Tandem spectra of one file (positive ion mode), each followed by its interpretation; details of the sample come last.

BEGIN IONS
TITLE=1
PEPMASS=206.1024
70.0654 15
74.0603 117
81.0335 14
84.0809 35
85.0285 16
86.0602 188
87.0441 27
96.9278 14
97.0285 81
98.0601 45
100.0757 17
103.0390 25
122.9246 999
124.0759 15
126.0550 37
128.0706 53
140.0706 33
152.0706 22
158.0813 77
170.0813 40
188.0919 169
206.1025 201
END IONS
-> Composition C8H16NO5+; not identified further. Much of the strong signal is not assigned to this ion. Observed at 1.0 min.

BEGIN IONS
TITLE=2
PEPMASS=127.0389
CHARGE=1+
71.0495 116 C4H7O+ (C2O2 lost)
79.0546 8
81.0338 247 C5H5O+ (CH2O2 lost)
81.0449 676
81.0700 21
83.0130 10
83.0493 13
84.0810 7
84.9599 8
84.9921 7
85.0286 20
86.9928 9
97.0285 9
99.0442 191 C5H7O2+ (CO lost)
99.0550 82
100.0243 42
105.0034 48
109.0285 349 C6H5O2+ (H2O lost)
110.0237 11
118.0350 21
123.0139 11
127.0390 999 C6H7O3+ (precursor)
END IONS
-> Composition C6H7O3+; not identified further. Observed at 1.0 min.

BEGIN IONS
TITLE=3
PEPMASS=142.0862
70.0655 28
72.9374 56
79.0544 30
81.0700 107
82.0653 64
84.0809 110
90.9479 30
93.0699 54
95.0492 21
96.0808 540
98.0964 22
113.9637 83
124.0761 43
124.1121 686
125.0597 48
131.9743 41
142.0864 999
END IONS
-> Composition C7H12NO2+; not identified further. Observed at 1.0 min.

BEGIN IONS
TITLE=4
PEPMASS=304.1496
70.0654 48 C4H8N+
85.0761 24
86.0601 68 C4H8NO+
100.0393 23
102.0550 40 C4H8NO2+
114.0550 356 C5H8NO2+ (*CN1CCC1C(=O)O)
124.0758 44 C7H10NO+ (C5H12N2O5 lost)
128.0706 24
129.0659 31
141.1022 86 C7H13N2O+ (C5H9NO5 lost)
142.0864 54 C7H12NO2+ (C5H10N2O4 lost)
157.0974 56 C7H13N2O2+ (C5H9NO4 lost)
168.1130 33
185.0922 999 C8H13N2O3+ (C4H9NO3 lost)
186.0763 43 C8H12NO4+ (*C(CCN1CCC1C(=O)O)C(=O)O)
196.1082 38
203.1028 33
214.1182 23
240.1342 47 C11H18N3O3+ (CH2O2 + H2O lost)
268.1289 31
286.1394 413 C12H20N3O5+ (H2O lost)
304.1488 61 C12H22N3O6+ (precursor)
END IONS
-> [M+H]+ of C12H21N3O6, probably Nicotianamine, NC(CCNC(CCN1CCC1C(=O)O)C(=O)O)C(=O)O. Likely class: Carboxylic acids and derivatives. Observed at 1.1 min.
Candidates for C12H21N3O6 [M+H]+, with the chance of each: Nicotianamine, NC(CCNC(CCN1CCC1C(=O)O)C(=O)O)C(=O)O 0.76 | not listed 0.24

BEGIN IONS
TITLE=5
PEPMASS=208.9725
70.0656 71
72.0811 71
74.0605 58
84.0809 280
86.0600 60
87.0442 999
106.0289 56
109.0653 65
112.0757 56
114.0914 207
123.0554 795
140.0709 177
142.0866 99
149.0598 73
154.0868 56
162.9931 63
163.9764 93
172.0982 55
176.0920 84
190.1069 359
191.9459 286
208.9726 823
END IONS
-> Reads as inorganic or metal-containing ion. A better scan would help confirm this. Observed at 1.1 min.

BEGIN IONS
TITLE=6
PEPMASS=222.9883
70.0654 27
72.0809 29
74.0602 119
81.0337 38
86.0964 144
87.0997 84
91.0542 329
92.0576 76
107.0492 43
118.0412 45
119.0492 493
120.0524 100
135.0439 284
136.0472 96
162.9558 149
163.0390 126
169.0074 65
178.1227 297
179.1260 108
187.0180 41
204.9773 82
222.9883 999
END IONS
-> Mass differences fit H2O to 204.9773. Formula: undetermined. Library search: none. Observed at 1.1 min.

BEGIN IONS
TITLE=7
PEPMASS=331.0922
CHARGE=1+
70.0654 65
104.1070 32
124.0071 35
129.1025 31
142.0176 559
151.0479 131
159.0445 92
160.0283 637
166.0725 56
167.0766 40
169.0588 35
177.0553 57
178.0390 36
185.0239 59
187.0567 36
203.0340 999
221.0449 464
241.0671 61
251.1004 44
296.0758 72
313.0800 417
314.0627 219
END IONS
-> Likely calcium adduct ion: CaC10H19N4O6+. Observed at 1.1 min.

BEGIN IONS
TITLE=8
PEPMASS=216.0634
72.9374 59
81.0338 66 C5H5O+ (H10NO5P lost)
84.0448 52 C4H6NO+ (CH9O5P lost)
84.0810 61 C5H10N+ (H5O6P lost)
97.0285 999 C5H5O2+ (H10NO4P lost)
98.9843 714 H4O4P+ (C5H11NO2 lost)
112.0395 744 C5H6NO2+ (H9O4P lost)
122.0601 369
124.0760 145
126.0553 130
131.9506 188
140.0705 69
143.0579 570
149.9614 114
152.0709 58
155.0102 48 C3H8O5P+ (C2H7NO lost)
168.0658 175
170.0815 524
173.0211 333 C3H10O6P+ (C2H5N lost)
198.0531 339 C5H13NO5P+ (H2O lost)
198.1130 131
216.0635 187 C5H15NO6P+ (precursor)
END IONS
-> [M+H]+ of C5H14NO6P, probably glycerol-3-phosphoethanolamine, NCCOP(=O)(O)OCC(O)CO. A better scan would help confirm this. Observed at 1.1 min.
Candidates for C5H14NO6P [M+H]+, with the chance of each: glycerol-3-phosphoethanolamine, NCCOP(=O)(O)OCC(O)CO 0.85 | not listed 0.15

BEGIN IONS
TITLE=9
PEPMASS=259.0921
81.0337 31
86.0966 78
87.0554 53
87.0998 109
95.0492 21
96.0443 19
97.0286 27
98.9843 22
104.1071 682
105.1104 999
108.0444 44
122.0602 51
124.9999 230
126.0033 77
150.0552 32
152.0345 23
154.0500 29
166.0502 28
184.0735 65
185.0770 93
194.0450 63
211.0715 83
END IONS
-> Composition C10H15N2O6+; not identified further. A better scan would help confirm this. Much of the strong signal is not assigned to this ion. Observed at 1.1 min.

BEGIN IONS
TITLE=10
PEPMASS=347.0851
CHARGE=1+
84.0811 5
86.0596 5
129.1025 7
148.0733 6
167.0220 174 C5H8KN2O2+ (C6H12O6 lost)
185.0321 9
201.0170 12
203.0349 7
227.0421 6
239.0437 6
240.8953 6
311.0630 65 C11H16KN2O6+ (2 H2O lost)
312.0479 82 C11H15KNO7+ (H2O + NH3 lost)
329.0746 330 C11H18KN2O7+ (H2O lost)
329.9186 7
330.0583 140 C11H17KNO8+ (NH3 lost)
341.2196 7
347.0856 999 C11H20KN2O8+ (precursor)
END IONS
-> [M+K]+ of C11H20N2O8; a weak lead is NC(=O)CCC(NCC(=O)C(O)C(O)C(O)CO)C(=O)O or something close to it. This ion alone may not settle the call. Observed at 1.1 min.

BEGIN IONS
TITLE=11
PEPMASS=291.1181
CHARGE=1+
81.0337 261 C5H5O+
84.0445 397 C4H6NO+
85.0285 103 C4H5O2+
96.0444 80 C5H6NO+ (C6H13NO6 lost)
97.0285 583 C5H5O2+ (C6H14N2O5 lost)
111.0442 80 C6H7O2+ (C5H12N2O5 lost)
114.0549 99 C5H8NO2+ (C6H11NO5 lost)
130.0500 999 C5H8NO3+ (C6H11NO4 lost)
134.0599 124 C8H8NO+ (C3H11NO6 lost)
142.0498 95 C6H8NO3+ (C5H11NO4 lost)
157.0610 107 C6H9N2O3+ (C5H10O4 lost)
162.0550 190 C9H8NO2+ (C2H11NO5 lost)
164.0705 91 C9H10NO2+ (C2H9NO5 lost)
192.0658 122 C10H10NO3+ (CH9NO4 lost)
208.0606 795 C10H10NO4+ (CH9NO3 lost)
209.0922 90 C10H13N2O3+ (CH6O4 lost)
225.0872 662 C10H13N2O4+ (CH6O3 lost)
237.0872 98 C11H13N2O4+ (3 H2O lost)
238.0709 145 C11H12NO5+ (2 H2O + NH3 lost)
256.0816 125 C11H14NO6+ (H2O + NH3 lost)
273.1079 645 C11H17N2O6+ (H2O lost)
291.1184 180 C11H19N2O7+ (precursor)
END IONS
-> Likely formula C11H18N2O7 ([M+H]+, ion C11H19N2O7+). Observed at 1.1 min.
Candidates, with the chance of each: Chrysopine, NC(=O)CCC1NCC2(OCC(O)C(O)C2O)OC1=O as [M+H]+ 0.25 | NC(=O)CCC(NCC(=O)C(O)C(O)C(O)CO)C(=O)O as [M+H-H2O]+ 0.21 | not listed 0.54

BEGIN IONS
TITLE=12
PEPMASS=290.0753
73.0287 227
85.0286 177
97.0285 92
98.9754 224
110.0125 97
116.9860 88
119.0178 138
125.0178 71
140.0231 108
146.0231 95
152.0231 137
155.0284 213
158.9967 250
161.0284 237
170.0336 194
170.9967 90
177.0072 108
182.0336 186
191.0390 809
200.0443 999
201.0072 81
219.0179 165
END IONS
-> Small ions: 97.0285 C5H5O2+, 85.0286 C4H5O2+, 73.0287 C3H5O2+. Formula: undetermined. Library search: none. Observed at 1.1 min.

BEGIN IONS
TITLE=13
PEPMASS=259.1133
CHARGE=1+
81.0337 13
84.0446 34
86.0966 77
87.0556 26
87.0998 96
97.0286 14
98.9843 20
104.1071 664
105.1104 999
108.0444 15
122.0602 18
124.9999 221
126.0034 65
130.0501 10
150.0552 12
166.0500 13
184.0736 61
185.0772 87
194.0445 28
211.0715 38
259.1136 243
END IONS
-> Composition C8H21NO6P+; not identified further. The selected precursor is its M+1 isotope peak. Observed at 1.1 min.

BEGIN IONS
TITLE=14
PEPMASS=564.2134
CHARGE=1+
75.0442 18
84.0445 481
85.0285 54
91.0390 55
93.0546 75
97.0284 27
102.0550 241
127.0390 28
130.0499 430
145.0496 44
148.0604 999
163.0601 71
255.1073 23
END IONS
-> Small ions: 130.0499 C5H8NO3+, 102.0550 C4H8NO2+, 93.0546 C3H9O3+, 91.0390 C3H7O3+, 85.0285 C4H5O2+, 84.0445 C4H6NO+. Commonly read as 84.0445 (glutamate or glutamine fragment), though other structures fit. Formula: undetermined. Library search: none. Observed at 1.2 min.

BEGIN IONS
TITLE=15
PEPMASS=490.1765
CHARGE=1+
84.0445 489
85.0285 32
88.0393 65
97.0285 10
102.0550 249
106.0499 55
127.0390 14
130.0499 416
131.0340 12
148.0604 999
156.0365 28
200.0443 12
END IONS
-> Likely magnesium adduct ion: MgC17H30N4O11+. Observed at 1.2 min.

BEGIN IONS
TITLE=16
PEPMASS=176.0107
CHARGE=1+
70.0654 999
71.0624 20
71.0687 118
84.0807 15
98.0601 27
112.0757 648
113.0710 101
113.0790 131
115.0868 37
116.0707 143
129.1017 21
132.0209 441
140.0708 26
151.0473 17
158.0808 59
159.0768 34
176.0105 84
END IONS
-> Mass differences fit CO2 to 132.0209. Formula: undetermined. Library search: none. Observed at 1.2 min.

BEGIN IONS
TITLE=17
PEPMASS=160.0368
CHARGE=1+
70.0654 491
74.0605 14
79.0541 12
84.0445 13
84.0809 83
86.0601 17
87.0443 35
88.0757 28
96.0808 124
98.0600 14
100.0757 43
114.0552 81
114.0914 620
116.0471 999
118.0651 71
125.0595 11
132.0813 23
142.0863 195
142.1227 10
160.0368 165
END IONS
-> Composition C7H7NNaO2+; not identified further. A better scan would help confirm this. Observed at 1.2 min.

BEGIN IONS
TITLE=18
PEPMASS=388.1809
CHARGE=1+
70.0655 66
72.0809 35
74.0239 299
75.0235 35
76.0897 34
84.0441 32
84.0810 236
85.0285 249 C4H5O2+
86.0967 49
88.0393 429
91.0388 36
93.0548 59 C3H9O3+
97.0284 210 C5H5O2+
116.0341 197
127.0390 215 C6H7O3+
129.1021 339
134.0447 999
145.0496 203 C6H9O4+
147.1120 35
297.7918 39
END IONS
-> Ion formula probably C14H30NO11+. A better scan would help confirm this. Observed at 1.2 min.

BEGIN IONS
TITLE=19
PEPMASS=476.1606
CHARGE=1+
74.0239 219 C2H4NO2+
85.0285 61 C4H5O2+
86.0965 156 C5H12N+
87.0996 41
88.0393 371 C3H6NO2+
97.0285 33
116.0342 240 C4H6NO3+
127.0390 64 C6H7O3+
129.1022 11
132.1019 114 C6H14NO2+
133.1054 46
134.0448 999 C4H8NO4+
145.0496 39
END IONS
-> Ion formula probably C16H30NO15+. This ion alone may not settle the call. Observed at 1.2 min.

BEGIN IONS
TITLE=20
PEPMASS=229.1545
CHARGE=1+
70.0654 159 C4H8N+ (C7H13NO3 lost)
72.0811 10
85.0285 10
96.0810 6
97.0286 6
114.0550 23 C5H8NO2+ (C6H13NO lost)
114.0915 11 C6H12NO+ (C5H9NO2 lost)
116.0708 7
124.0757 28 C7H10NO+ (C4H11NO2 lost)
126.0913 7
142.0863 260 C7H12NO2+ (C4H9NO lost)
170.0812 13 C8H12NO3+ (C3H9N lost)
229.1547 999 C11H21N2O3+ (precursor)
END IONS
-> Tentatively Tmap, CC(C(=O)N1CCCC1C(=O)[O-])[N+](C)(C)C (C11H21N2O3, [M]+). Likely class: Carboxylic acids and derivatives. Observed at 1.2 min.
Candidates for C11H20N2O3 [M]+, with the chance of each: Tmap, CC(C(=O)N1CCCC1C(=O)[O-])[N+](C)(C)C 0.69 | not listed 0.31

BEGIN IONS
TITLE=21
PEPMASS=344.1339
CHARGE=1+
85.0286 74 C4H5O2+
97.0285 161 C5H5O2+
107.0490 158 C7H7O+
112.0393 67 C5H6NO2+
119.0491 186 C8H7O+
121.0648 60 C8H9O+
123.0440 316 C7H7O2+
127.0389 109 C6H7O3+
136.0757 421 C8H10NO+
144.0656 76 C6H10NO3+
147.0440 175 C9H7O2+ (C6H15NO6 lost)
148.0756 381 C9H10NO+ (C6H12O7 lost)
165.0547 391 C9H9O3+ (C6H13NO5 lost)
182.0812 298 C9H12NO3+ (C6H10O5 lost)
194.0811 110 C10H12NO3+ (C5H10O5 lost)
214.0861 61 C13H12NO2+ (C2H10O6 lost)
260.0910 63 C14H14NO4+ (CH8O4 lost)
262.1073 63 C14H16NO4+ (CH6O4 lost)
280.1175 484 C14H18NO5+ (CH2O2 + H2O lost)
298.1279 68 C14H20NO6+ (CH2O2 lost)
308.1122 640 C15H18NO6+ (2 H2O lost)
326.1231 999 C15H20NO7+ (H2O lost)
END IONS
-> [M+H]+ of C15H21NO8; probably N-Fructosyl tyrosine, O=C(O)C(Cc1ccc(O)cc1)NCC1(O)OC(CO)C(O)C1O or a near isomer. Likely class: Carboxylic acids and derivatives. Observed at 1.2 min.
Candidates for C15H21NO8 [M+H]+, with the chance of each: N-(1-deoxy-fructopyranos-1-yl)-tyrosine betaine, O=C(O)C(Cc1ccc(O)cc1)NCC1(O)OCC(O)C(O)C1O 0.18 | N-Fructosyl tyrosine, O=C(O)C(Cc1ccc(O)cc1)NCC1(O)OC(CO)C(O)C1O 0.17 | O=C(O)C(Cc1ccc(O)cc1)NCC(=O)C(O)C(O)C(O)CO 0.03 | not listed 0.62

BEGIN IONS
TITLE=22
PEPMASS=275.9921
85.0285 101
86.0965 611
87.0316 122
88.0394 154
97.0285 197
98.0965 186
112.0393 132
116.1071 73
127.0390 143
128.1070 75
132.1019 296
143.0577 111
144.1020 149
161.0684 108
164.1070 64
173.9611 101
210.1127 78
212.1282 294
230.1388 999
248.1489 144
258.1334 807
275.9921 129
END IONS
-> Reads as inorganic or metal-containing ion. A better scan would help confirm this. Observed at 1.3 min.

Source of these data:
Organism or sample type: Solanum lycopersicum
Acquired on: Q Exactive
This injection: method: Scherzo column, positive ESI, Q Exactive; extract: methanol-water (1:1); material: Stem
Study: Tomato Endophyte Positive Mode
Accession: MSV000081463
